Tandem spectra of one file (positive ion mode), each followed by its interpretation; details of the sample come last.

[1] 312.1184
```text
221.1089  100
264.1513  64 <C17H18N3+>
195.0931  17 <C13H11N2+>
222.1118  16
312.1185  16 <C17H18N3OS+ (precursor)>
198.0385  10 <C12H8NS+>
265.1546  9
247.1242  8 <C17H15N2+>
```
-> Likely 6-piperazin-1-ylbenzo[b][1,4]benzothiazepine 11-oxide, O=S1c2ccccc2N=C(N2CCNCC2)c2ccccc21 (C17H17N3OS, [M+H]+). Estimated probability 0.75. tR 3.3 min.
Possible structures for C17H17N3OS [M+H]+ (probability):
  6-piperazin-1-ylbenzo[b][1,4]benzothiazepine 11-oxide, O=S1c2ccccc2N=C(N2CCNCC2)c2ccccc21: 75%
  not listed: 25%

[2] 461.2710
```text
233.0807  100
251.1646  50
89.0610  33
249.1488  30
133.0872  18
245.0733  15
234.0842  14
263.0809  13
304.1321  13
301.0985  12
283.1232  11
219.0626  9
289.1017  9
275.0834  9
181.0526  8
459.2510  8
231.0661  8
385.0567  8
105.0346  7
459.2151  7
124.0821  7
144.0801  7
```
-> Low-mass fragments fit 89.0610 C4H9O2+. Possible markers: 89.0610 (polyethylene glycol unit). No confident formula. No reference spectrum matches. tR 3.8 min.

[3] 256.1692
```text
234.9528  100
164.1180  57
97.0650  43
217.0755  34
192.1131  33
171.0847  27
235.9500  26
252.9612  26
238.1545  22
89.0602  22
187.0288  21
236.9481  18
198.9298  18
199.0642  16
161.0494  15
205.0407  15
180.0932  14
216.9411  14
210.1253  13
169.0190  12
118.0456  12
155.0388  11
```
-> Neutral losses: C2H6O to 210.1253. No confident formula. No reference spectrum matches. tR 1.0 min.

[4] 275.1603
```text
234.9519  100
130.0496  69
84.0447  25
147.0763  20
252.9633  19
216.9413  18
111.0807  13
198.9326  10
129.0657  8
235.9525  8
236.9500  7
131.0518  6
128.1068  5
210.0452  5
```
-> Likely formula C12H22N2O5 ([M+H]+, ion C12H23N2O5+). Some main peaks are unassigned, so the spectrum may be mixed. tR 1.4 min.

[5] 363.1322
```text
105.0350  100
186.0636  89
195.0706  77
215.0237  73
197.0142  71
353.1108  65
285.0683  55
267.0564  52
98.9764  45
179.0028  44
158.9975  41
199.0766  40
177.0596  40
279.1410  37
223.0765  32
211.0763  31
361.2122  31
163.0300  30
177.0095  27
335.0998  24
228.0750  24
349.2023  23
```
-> Probably not a sample metabolite as such: calcium adduct ion, CaC18H27O3S+. Estimated probability 0.61. tR 3.7 min.

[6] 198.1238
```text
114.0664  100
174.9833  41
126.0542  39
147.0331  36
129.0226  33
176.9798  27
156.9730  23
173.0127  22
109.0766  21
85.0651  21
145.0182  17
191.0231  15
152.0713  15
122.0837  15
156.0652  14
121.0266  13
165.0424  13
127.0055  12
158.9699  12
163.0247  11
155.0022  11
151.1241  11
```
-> Ion formula probably C9H16N3O2+. The call may need more than this one scan. Some main peaks are unassigned, so the spectrum may be mixed. tR 0.5 min.

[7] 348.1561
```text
278.1140  100 <C13H16N3O4+>
348.1573  24 <C17H22N3O5+ (precursor)>
279.1168  14
263.0895  11 <C14H15O5+>
167.0708  9 <C9H11O3+>
208.0978  5 <C11H14NO3+>
262.0839  5
330.1455  4 <C17H20N3O4+>
```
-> Ion formula probably C17H22N3O5+. Estimated probability 0.67. tR 2.9 min.

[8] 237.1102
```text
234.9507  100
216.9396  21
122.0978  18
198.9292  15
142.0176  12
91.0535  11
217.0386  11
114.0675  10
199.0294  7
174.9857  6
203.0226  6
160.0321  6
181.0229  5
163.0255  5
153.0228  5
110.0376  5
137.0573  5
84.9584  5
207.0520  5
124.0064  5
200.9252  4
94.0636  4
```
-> Neutral losses: C6H10O4 to 91.0535. No confident formula. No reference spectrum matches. tR 1.9 min.

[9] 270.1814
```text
206.1662  100 <C12H20N3+>
252.1712  72 <C13H22N3O2+>
114.0665  71 <C4H8N3O+>
270.1845  58 <C13H24N3O3+ (precursor)>
238.1547  47 <C12H20N3O2+>
224.1757  40 <C12H22N3O+>
233.1651  39
251.1765  39
234.1621  34 <C13H20N3O+>
168.0764  31 <C7H10N3O2+>
122.0714  30 <C6H8N3+>
159.0336  26
181.1328  26 <C10H17N2O+>
195.0539  24
177.0425  20
192.1501  20 <C11H18N3+>
220.1459  19 <C12H18N3O+>
163.1223  16 <C10H15N2+>
140.0820  16 <C6H10N3O+>
226.1779  14
253.1727  13
123.0801  12 <C8H11O+>
```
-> Ion formula probably C13H24N3O3+. Estimated probability 0.54. tR 2.8 min.

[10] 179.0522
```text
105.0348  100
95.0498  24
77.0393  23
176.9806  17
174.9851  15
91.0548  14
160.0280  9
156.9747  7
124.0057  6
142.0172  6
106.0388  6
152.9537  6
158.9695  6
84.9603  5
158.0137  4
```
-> Tentative formulas, best first: C10H11OS+, score 0.40. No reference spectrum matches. tR 1.7 min.

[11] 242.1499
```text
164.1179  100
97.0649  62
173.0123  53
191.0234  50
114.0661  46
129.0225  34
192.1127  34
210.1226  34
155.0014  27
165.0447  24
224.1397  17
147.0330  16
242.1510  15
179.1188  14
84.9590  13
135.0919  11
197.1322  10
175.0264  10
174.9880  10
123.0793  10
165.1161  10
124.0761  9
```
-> Neutral losses: H2O to 224.1397, CH4O to 210.1226. No confident formula. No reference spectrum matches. tR 0.5 min.

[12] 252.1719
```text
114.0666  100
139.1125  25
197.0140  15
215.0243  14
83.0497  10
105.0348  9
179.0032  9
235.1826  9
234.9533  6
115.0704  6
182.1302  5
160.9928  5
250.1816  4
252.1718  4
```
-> Tentative formulas, best first: C13H22N3O2+, score 0.11. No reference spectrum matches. tR 3.3 min.

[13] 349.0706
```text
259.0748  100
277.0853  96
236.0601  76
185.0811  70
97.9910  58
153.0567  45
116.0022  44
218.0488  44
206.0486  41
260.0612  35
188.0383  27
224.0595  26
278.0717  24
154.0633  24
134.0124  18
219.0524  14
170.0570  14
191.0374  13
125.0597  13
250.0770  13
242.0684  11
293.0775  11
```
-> Probably not a sample metabolite as such: calcium adduct ion, CaC14H17N2O6+. Estimated probability 0.61. tR 1.8 min.

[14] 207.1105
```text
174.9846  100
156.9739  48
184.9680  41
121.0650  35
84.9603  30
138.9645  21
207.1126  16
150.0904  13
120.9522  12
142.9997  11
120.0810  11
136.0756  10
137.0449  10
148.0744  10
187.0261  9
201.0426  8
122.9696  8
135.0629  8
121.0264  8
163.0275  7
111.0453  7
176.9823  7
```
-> Composition C9H16N2NaO2+; not identified further. This ion alone may not settle the call. Some main peaks are unassigned, so the spectrum may be mixed. tR 0.6 min.

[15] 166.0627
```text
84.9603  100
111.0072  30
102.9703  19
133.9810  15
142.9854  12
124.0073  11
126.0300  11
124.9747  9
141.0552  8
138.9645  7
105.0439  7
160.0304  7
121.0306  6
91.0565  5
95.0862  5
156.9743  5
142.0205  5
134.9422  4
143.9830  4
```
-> Ion formula probably C10H9NNa+. This ion alone may not settle the call. Some main peaks are unassigned, so the spectrum may be mixed. tR 1.4 min.

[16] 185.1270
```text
126.0913  100 <C7H12NO+>
118.0650  69 <C8H8N+>
143.0729  51
98.0597  44 <C5H8NO+>
174.9847  31
146.0605  26
142.0643  23
115.0539  22
91.0556  19 <C7H7+>
156.9738  18
117.0572  14
144.0805  14
133.9794  12
125.0583  9 <C7H9O2+>
170.0582  9
142.9794  9
98.9853  9
125.1080  8 <C7H13N2+>
84.9582  8
157.0191  8
138.9647  7
127.0968  7
```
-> Tentatively N-[3-(2-oxopyrrolidin-1-yl)propyl]acetamide, CC(=O)NCCCN1CCCC1=O (C9H16N2O2, [M+H]+). A better scan would help confirm this. Estimated probability 0.66. tR 0.8 min.
Possible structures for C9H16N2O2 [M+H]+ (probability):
  N-[3-(2-oxopyrrolidin-1-yl)propyl]acetamide, CC(=O)NCCCN1CCCC1=O: 66%
  not listed: 34%

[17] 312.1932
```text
280.1669  100 <C14H22N3O3+>
114.0658  26 <C4H8N3O+>
262.1555  26 <C14H20N3O2+>
312.1938  24 <C15H26N3O4+ (precursor)>
294.1825  19 <C15H24N3O3+>
281.1710  17
293.1493  14
202.1077  14 <C9H16NO4+>
107.0867  11 <C8H11+>
181.0505  11 <C9H9O4+>
145.0501  11 <C6H9O4+>
251.1382  11 <C13H19N2O3+>
120.0805  11 <C8H10N+>
149.0975  11 <C10H13O+>
151.0405  10 <C8H7O3+>
276.1715  9 <C15H22N3O2+>
209.1275  9 <C11H17N2O2+>
252.1739  8 <C13H22N3O2+>
149.0598  7 <C9H9O2+>
231.0180  6
123.1187  6 <C9H15+>
293.1869  6
```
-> Ion formula probably C15H26N3O4+. Estimated probability 0.53. tR 3.2 min.

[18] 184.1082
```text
114.0660  100 <C4H8N3O+>
91.0546  22 <C7H7+>
148.0390  18
136.0755  17
119.0495  14
123.0449  12 <C7H7O2+>
95.0506  11 <C6H7O+>
184.1087  6 <C8H14N3O2+ (precursor)>
86.0721  5 <C3H8N3+>
166.0501  5
118.0648  4
107.0500  4 <C7H7O+>
```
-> Likely formula C8H13N3O2 ([M+H]+, ion C8H14N3O2+). Estimated probability 0.89. tR 0.3 min.

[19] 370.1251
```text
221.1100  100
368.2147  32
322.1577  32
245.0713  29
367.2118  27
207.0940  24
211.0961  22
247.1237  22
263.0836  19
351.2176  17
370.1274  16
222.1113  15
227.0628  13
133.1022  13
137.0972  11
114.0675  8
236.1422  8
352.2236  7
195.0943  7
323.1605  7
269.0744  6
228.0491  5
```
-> Ion formula probably C19H20N3O3S+. A better scan would help confirm this. tR 3.5 min.

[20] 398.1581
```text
253.0827  100 <C15H13N2S+>
279.0984  29 <C17H15N2S+>
221.1102  26
398.1590  22
254.0853  16
210.0396  15 <C13H8NS+ (piece *C1=Nc2ccccc2Sc2ccccc21)>
172.0989  10 <C8H14NO3+>
247.1257  6
280.1015  5
222.1135  4
255.0801  4
```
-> Likely O=C(O)COCCN1CCN(C2=Nc3ccccc3Sc3ccccc32)CC1 (C21H23N3O3S, [M+H]+). Estimated probability 0.74. tR 3.9 min.
Possible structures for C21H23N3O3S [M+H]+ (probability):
  O=C(O)COCCN1CCN(C2=Nc3ccccc3Sc3ccccc32)CC1: 74%
  not listed: 26%

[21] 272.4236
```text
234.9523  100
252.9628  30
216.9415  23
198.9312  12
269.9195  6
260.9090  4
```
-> Reads as inorganic or metal-containing ion. Estimated probability 0.80. tR 0.2 min.

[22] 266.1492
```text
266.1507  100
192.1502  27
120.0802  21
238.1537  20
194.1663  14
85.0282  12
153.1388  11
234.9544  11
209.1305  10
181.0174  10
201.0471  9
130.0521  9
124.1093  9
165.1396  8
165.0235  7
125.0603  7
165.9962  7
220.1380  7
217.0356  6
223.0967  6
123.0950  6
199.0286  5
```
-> Neutral losses: CO to 238.1537, C2H2O3 to 192.1502. Low-mass fragments fit 165.1396 C10H17N2+. Tentative formulas, best first: C13H20N3O3+, score 0.09. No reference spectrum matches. tR 2.1 min.

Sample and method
Organism: Homo sapiens
MS platform: impact
Extract: methanol-water (1:1)
Clinical group: healthy
Material: feces
Method: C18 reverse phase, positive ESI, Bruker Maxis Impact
Title: SEED Grants - - Fecal
